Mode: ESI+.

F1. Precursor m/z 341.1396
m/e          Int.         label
69.0703      6            C5H9+
81.0701      9            C6H9+
86.0966      6
91.0543      6            C7H7+
93.0703      8            C7H9+
95.0493      8            C6H7O+
95.0855      11           C7H11+
97.0650      7            C6H9O+
99.0442      7            C5H7O2+
105.0701     9            C8H9+
107.0857     9            C8H11+
109.0647     10           C7H9O+
111.0808     6            C7H11O+
119.0856     12           C9H11+
121.0652     8            C8H9O+
123.0807     9            C8H11O+
125.0963     8            C8H13O+
133.0652     8            C9H9O+
133.1012     6            C10H13+
135.0805     7            C9H11O+
137.0599     100          C8H9O2+
137.0960     6            C9H13O+
151.0759     6            C9H11O2+
161.0600     19           C10H9O2+
175.0754     28           C11H11O2+
187.0753     18           C12H11O2+
198.1856     9
199.0750     9            C13H11O2+
219.0813     9            C16H11O+
247.0758     8            C17H11O2+ (C3H10O3 lost)
251.1073     24           C17H15O2+ (C3H6O3 lost)
265.0849     9            C17H13O3+ (C3H8O2 lost)
279.1006     18           C18H15O3+ (C2H6O2 lost)
287.1638     7
291.1011     7            C19H15O3+ (CH6O2 lost)
311.1266     15           C19H19O4+ (CH2O lost)
Result: Tentative composition C20H21O5+. Eluted at 2.5 min.

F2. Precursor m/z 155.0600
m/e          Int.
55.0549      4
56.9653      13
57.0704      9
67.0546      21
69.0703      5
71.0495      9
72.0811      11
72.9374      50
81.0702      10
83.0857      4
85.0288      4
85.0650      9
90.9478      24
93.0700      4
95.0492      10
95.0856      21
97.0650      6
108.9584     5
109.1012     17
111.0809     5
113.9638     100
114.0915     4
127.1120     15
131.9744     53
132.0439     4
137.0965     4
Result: Low-mass fragments fit 81.0702 C6H9+, 72.0811 C4H10N+. Eluted at 2.6 min.

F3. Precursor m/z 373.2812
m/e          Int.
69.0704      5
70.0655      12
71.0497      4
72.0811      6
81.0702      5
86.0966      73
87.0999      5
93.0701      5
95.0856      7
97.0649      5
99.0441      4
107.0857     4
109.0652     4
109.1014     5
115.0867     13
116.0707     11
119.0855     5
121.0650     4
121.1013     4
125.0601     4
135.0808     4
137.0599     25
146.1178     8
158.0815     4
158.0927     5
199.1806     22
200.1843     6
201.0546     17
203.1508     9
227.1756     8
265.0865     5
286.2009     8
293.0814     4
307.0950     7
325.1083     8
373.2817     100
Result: Ranked ion formulas (unconfirmed): C18H37N4O4+ (85% of fragment height). Low-mass fragments fit 121.1013 C9H13+, 119.0855 C9H11+, 116.0707 C5H10NO2+, 115.0867 C5H11N2O+, 109.1014 C8H13+, 107.0857 C8H11+, 95.0856 C7H11+, 93.0701 C7H9+, 86.0966 C5H12N+, 81.0702 C6H9+, 72.0811 C4H10N+, 71.0497 C4H7O+, 70.0655 C4H8N+, 69.0704 C5H9+. Eluted at 2.6 min.

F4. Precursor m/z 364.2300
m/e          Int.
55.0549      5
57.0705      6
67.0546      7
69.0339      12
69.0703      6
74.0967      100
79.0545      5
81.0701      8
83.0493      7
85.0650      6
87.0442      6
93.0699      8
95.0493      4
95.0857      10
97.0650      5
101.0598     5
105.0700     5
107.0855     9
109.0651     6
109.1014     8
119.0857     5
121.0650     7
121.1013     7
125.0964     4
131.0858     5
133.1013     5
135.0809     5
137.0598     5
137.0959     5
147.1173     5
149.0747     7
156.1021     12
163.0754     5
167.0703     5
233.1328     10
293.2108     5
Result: Ranked ion formulas (unconfirmed): C21H34NO2S+ (91% of fragment height). Low-mass fragments fit 147.1173 C11H15+, 135.0809 C9H11O+, 133.1013 C10H13+, 131.0858 C10H11+, 121.1013 C9H13+, 109.1014 C8H13+, 107.0855 C8H11+, 95.0857 C7H11+, 93.0699 C7H9+, 87.0442 C4H7O2+, 81.0701 C6H9+, 74.0967 C4H12N+, 69.0703 C5H9+, 69.0339 C4H5O+, 67.0546 C5H7+, 57.0705 C4H9+, 55.0549 C4H7+. Eluted at 2.7 min.

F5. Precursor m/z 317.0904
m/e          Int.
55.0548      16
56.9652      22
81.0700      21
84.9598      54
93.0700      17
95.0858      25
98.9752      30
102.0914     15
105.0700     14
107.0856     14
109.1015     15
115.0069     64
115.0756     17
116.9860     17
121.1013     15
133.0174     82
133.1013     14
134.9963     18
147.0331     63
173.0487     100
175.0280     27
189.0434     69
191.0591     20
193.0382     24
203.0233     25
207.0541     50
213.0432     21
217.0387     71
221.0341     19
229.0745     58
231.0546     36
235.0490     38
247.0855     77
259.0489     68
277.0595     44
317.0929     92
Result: Low-mass fragments fit 133.1013 C10H13+, 121.1013 C9H13+, 109.1015 C8H13+, 107.0856 C8H11+, 105.0700 C8H9+, 95.0858 C7H11+, 93.0700 C7H9+, 81.0700 C6H9+, 55.0548 C4H7+. Eluted at 2.8 min.

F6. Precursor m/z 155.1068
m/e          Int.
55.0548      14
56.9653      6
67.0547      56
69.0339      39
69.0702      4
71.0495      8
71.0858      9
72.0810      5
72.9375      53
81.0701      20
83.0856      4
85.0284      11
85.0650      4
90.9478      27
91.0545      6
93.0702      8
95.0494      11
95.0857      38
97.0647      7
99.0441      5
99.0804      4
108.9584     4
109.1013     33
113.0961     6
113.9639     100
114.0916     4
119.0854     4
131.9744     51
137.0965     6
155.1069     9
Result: Likely formula C9H14O2 ([M+H]+, ion C9H15O2+). Much of the strong signal is not assigned to this ion. Eluted at 2.9 min.

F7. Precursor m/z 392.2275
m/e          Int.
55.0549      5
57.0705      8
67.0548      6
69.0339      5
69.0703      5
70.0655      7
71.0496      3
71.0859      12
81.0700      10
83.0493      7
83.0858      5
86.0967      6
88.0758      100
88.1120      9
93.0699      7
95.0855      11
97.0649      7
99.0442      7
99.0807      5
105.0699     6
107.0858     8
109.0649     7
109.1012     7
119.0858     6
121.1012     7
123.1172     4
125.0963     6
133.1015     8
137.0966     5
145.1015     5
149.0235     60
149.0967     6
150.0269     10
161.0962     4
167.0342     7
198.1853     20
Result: Low-mass fragments fit 149.0967 C10H13O+, 145.1015 C11H13+, 137.0966 C9H13O+, 133.1015 C10H13+, 121.1012 C9H13+, 119.0858 C9H11+, 109.1012 C8H13+, 107.0858 C8H11+, 105.0699 C8H9+, 95.0855 C7H11+, 93.0699 C7H9+, 88.1120 C5H14N+, 88.0758 C4H10NO+, 86.0967 C5H12N+, 83.0858 C6H11+, 81.0700 C6H9+, 71.0859 C5H11+, 70.0655 C4H8N+, 69.0703 C5H9+, 67.0548 C5H7+, 57.0705 C4H9+, 55.0549 C4H7+. Eluted at 3.0 min.

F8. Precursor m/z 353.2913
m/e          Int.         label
67.0547      6            C5H7+
69.0704      5            C5H9+
81.0701      10           C6H9+
91.0543      5            C7H7+
93.0703      10           C7H9+
95.0493      5            C6H7O+
95.0858      8            C7H11+
101.0599     5            C5H9O2+
107.0493     5            C7H7O+
107.0857     9            C8H11+
109.0648     8            C7H9O+
109.1014     5            C8H13+
111.0807     6            C7H11O+
119.0856     9            C9H11+
121.0651     8            C8H9O+
123.0805     7            C8H11O+
133.1015     6            C10H13+
135.0805     6            C9H11O+
137.0964     6            C9H13O+
145.1014     6            C11H13+
147.0806     4            C10H11O+
149.0964     5            C10H13O+
151.1120     5            C10H15O+
152.1437     16           C10H18N+
153.1273     10           C10H17O+
170.1542     13           C10H20NO+
212.1761     6            C11H22N3O+
248.2012     6            C16H26NO+
265.2277     9            C16H29N2O+ (C3H8N2O lost)
266.2111     26           C16H28NO2+ (C3H9N3 lost)
293.0810     4
308.2351     5            C17H30N3O2+ (C2H7N lost)
317.1740     5
321.0762     8
336.2612     5
353.2921     100          C19H37N4O2+ (precursor)
Result: Tentative composition C19H37N4O2+. This scan alone may not settle the call. Eluted at 3.0 min.

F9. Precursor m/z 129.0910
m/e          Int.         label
55.0548      6            C4H7+ (C3H6O2 lost)
59.0496      3
69.0703      100          C5H9+ (C2H4O2 lost)
73.0652      4
83.0860      5            C6H11+ (CH2O2 lost)
85.0398      3
86.0065      11
86.0259      4
87.0807      4            C5H11O+ (C2H2O lost)
88.9528      7
95.0311      4
97.0649      21           C6H9O+ (CH4O lost)
129.0912     15           C7H13O2+ (precursor)
Result: Likely formula C7H12O2 ([M+H]+, ion C7H13O2+). Eluted at 3.1 min.

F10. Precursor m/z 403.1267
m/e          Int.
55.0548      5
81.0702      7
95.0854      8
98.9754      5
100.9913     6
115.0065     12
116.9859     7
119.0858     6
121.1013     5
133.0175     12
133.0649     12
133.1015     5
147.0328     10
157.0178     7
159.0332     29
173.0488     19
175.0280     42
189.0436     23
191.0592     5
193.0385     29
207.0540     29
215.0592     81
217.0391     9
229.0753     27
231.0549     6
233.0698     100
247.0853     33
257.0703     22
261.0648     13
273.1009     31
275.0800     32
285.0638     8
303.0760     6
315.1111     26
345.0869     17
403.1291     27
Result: Ranked ion formulas (unconfirmed): C14H29O9P2+ (100% of fragment height). Precursor loses C6H10O4 to 257.0703. Low-mass fragments fit 133.1015 C10H13+, 121.1013 C9H13+, 119.0858 C9H11+, 95.0854 C7H11+, 81.0702 C6H9+, 55.0548 C4H7+. Eluted at 3.2 min.

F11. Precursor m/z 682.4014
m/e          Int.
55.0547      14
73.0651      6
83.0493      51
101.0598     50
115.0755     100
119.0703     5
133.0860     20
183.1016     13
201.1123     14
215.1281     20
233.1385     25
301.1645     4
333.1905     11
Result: Ranked ion formulas (unconfirmed): C32H60NO14+ (94% of fragment height). Low-mass fragments fit 119.0703 C5H11O3+, 55.0547 C4H7+. Eluted at 3.5 min.

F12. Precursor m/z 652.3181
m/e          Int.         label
69.0339      100          C4H5O+
83.0494      19           C5H7O+
87.0442      11           C4H7O2+
101.0599     5            C5H9O2+
155.0705     38           C8H11O3+
169.0861     9            C9H13O3+
173.0812     8            C8H13O4+
259.1177     6            C12H19O6+
Result: Likely formula C29H46O15 ([M+NH4]+, ion C29H50NO15+). Class: Carboxylic acids and derivatives. Eluted at 3.7 min.
Ranked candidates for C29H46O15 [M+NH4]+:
- COC(=O)CC(C)OC(=O)CC(C)OC(=O)CC(C)OC(=O)CC(C)OC(=O)CC(C)OC(=O)CC(C)OC(=O)CC(C)O (in silico) (0.17)
- none of these (0.83)

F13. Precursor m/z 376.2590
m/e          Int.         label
57.0704      14           C4H9+
67.0547      12           C5H7+
69.0703      15           C5H9+
71.0859      8            C5H11+
81.0701      22           C6H9+
83.0858      7            C6H11+
85.0650      10           C5H9O+
91.0546      7            C7H7+
93.0700      16           C7H9+
95.0493      7            C6H7O+
95.0856      31           C7H11+
97.0649      8            C6H9O+
97.1016      9            C7H13+
99.0807      8            C6H11O+
105.0703     8            C8H9+
107.0856     16           C8H11+
109.0651     8            C7H9O+
109.1011     12           C8H13+
111.0806     12           C7H11O+
116.0707     9            C5H10NO2+
119.0859     9            C9H11+
121.1016     17           C9H13+
123.0807     7            C8H11O+
123.1170     8            C9H15+
125.0964     10           C8H13O+
133.1016     9            C10H13+
135.1170     11           C10H15+
147.1174     8            C11H15+
149.0964     6            C10H13O+
149.1327     7            C11H17+
179.0709     7            C10H11O3+
252.1969     10           C15H26NO2+
291.1955     9            C18H27O3+ (C3H7N3 lost)
302.1847     12           C17H24N3O2+ (C4H10O lost)
323.2223     8            C17H29N3O3+•
376.2577     100          C21H34N3O3+ (precursor)
Result: Tentatively CC(C)(C)C(=O)Nc1cc(NC(=O)C(C)(C)C)cc(NC(=O)C(C)(C)C)c1 (C21H33N3O3, [M+H]+). This scan alone may not settle the call. Eluted at 3.8 min.
Ranked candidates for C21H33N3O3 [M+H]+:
- CC(C)(C)C(=O)Nc1cc(NC(=O)C(C)(C)C)cc(NC(=O)C(C)(C)C)c1 (0.55)
- CC(C)(C)C(=O)Nc1cccc(NC(=O)C(C)(C)C)c1NC(=O)C(C)(C)C (0.03)
- none of these (0.42)

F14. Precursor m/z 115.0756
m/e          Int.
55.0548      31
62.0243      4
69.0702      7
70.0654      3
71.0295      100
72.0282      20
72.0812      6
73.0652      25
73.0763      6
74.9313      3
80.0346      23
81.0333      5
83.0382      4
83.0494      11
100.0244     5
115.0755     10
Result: Likely formula C6H10O2 ([M+H]+, ion C6H11O2+). Eluted at 3.8 min.

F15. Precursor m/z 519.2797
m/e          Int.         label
55.0547      9            C4H7+
83.0493      100          C5H7O+
101.0598     51           C5H9O2+
183.1018     14           C10H15O3+
201.1122     7            C10H17O4+
Result: Tentative composition C25H43O11+. Class: Carboxylic acids and derivatives. This scan alone may not settle the call. Eluted at 3.9 min.

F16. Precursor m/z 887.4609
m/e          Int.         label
223.0944     7            C10H16NaO4+
237.1099     20           C11H18NaO4+
241.1048     20           C10H18NaO5+
337.1622     22           C16H26NaO6+
341.1574     10           C15H26NaO7+
455.2256     100
456.2291     8
Result: Tentative composition C42H72NaO18+. This ion alone may not settle the call. Eluted at 4.0 min.

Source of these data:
Source given for the study: environmental samples
Acquired on: Q Exactive
Study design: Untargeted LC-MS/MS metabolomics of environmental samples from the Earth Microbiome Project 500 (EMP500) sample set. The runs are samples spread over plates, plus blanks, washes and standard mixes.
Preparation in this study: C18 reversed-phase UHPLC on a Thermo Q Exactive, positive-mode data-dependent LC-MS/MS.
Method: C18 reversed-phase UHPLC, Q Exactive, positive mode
Project: EMP 500 Metabolomics
Tags: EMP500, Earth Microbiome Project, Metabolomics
